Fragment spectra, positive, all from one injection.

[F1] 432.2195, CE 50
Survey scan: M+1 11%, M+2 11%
strong (>30%): 70.065 [C4H8N+]
medium (5-30%): 86.994 95.060 [C5H7N2+] 95.906 112.087 [C5H10N3+] 115.087 [C5H11N2O+] 211.119 [C9H15N4O2+] 246.858 404.207 432.222 [precursor]
What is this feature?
Tentative composition C16H30N7O7+. Retention 14.7 min.

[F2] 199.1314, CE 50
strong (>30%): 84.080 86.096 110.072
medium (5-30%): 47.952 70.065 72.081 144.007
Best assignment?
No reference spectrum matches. Formula: undetermined. Low-mass fragments fit 110.072 C5H8N3+. Retention 14.7 min.

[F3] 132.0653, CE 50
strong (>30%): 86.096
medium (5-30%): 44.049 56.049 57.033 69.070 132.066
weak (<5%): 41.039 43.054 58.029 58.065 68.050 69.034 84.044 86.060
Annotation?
Composition C5H10NO3+; not identified further. Some main peaks are unassigned, so the spectrum may be mixed. The spectrum may be mixed. Retention 14.7 min.

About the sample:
Organism: Escherichia coli
Instrument: Thermo Orbitrap Exploris 240
This injection: strain: clinical isolate; treatment: untreated growth control; time: 4 h; material: culture supernatant
Data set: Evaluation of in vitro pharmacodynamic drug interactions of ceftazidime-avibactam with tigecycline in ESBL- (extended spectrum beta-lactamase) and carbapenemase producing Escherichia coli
